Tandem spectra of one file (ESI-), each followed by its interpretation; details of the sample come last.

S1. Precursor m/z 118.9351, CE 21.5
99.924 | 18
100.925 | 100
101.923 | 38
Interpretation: Likely inorganic or metal-containing ion. A better scan would help confirm this. (p = 0.78) The spectrum may be mixed. Retention 525 s.

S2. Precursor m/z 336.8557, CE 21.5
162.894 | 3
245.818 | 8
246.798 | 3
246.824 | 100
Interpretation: Likely inorganic or metal-containing ion. A better scan would help confirm this. (p = 0.78). Retention 525 s.

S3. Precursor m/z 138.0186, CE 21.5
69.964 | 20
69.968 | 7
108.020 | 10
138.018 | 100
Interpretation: Likely inorganic or metal-containing ion. (p = 0.80). Retention 525 s.

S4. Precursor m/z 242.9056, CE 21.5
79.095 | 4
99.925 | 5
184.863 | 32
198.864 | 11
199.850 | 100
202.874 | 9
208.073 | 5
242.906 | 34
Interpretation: Likely inorganic or metal-containing ion. (p = 0.80). Retention 525 s.

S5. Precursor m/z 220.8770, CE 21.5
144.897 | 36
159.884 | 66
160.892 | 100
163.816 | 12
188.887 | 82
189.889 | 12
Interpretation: Likely inorganic or metal-containing ion. (p = 0.80). Retention 525 s.

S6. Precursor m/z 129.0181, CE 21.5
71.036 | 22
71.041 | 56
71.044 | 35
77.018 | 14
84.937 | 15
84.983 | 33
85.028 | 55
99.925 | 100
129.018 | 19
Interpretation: Likely inorganic or metal-containing ion. A better scan would help confirm this. (p = 0.78) The spectrum may be mixed. Retention 525 s.

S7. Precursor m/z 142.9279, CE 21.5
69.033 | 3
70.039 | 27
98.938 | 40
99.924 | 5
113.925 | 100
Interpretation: Likely inorganic or metal-containing ion. (p = 0.80). Retention 526 s.

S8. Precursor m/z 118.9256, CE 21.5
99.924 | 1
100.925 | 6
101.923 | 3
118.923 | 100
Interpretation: Likely inorganic or metal-containing ion. (p = 0.80). Retention 526 s.

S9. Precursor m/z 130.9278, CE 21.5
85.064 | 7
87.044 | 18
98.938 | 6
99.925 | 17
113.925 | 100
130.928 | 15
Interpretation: Likely inorganic or metal-containing ion. (p = 0.80). Retention 526 s.

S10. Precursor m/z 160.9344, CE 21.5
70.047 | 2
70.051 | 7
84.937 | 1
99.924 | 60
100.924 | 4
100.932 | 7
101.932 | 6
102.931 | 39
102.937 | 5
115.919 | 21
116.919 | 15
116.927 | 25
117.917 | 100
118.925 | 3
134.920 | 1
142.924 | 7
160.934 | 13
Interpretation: Likely inorganic or metal-containing ion. (p = 0.80) The spectrum may be mixed. Retention 526 s.

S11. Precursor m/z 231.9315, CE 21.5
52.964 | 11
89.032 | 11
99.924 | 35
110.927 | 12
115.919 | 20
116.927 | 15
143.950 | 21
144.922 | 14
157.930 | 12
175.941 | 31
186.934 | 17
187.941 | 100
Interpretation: Likely inorganic or metal-containing ion. (p = 0.80). Retention 526 s.

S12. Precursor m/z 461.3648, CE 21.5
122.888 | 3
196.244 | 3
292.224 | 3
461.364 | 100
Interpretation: Best ion formula, uncertain: C29H49O4-. A better scan would help confirm this. Retention 526 s.

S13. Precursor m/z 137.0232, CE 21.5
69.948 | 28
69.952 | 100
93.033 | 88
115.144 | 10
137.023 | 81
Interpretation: Likely inorganic or metal-containing ion. (p = 0.80) The spectrum may be mixed. Retention 527 s.

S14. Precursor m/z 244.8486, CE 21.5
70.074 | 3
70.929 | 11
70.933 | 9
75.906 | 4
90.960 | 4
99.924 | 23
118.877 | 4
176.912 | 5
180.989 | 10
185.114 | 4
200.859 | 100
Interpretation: Likely inorganic or metal-containing ion. A better scan would help confirm this. (p = 0.78). Retention 527 s.

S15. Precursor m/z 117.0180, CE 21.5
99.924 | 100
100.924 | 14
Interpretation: Likely inorganic or metal-containing ion. A better scan would help confirm this. (p = 0.78) The spectrum may be mixed. Retention 527 s.

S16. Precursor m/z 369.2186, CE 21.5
83.049 | 61
233.166 | 48 "C14H21N2O-"
295.181 | 100 "C19H23N2O- loss of C3H6O2"
Interpretation: Best ion formula, uncertain: C22H29N2O3-. A better scan would help confirm this. (p = 0.82). Retention 527 s.

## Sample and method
Species: Solanum lycopersicum
Acquired on: Thermo Q Exactive Plus Orbitrap
Preparation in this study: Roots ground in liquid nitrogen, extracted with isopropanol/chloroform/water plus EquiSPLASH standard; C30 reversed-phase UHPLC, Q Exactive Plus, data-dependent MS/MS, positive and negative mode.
Method: C30 reversed phase, negative mode
Strain: Moneymaker
Extract: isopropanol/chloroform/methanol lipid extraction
Material: roots
Treatment: control (no waterlogging)
Study: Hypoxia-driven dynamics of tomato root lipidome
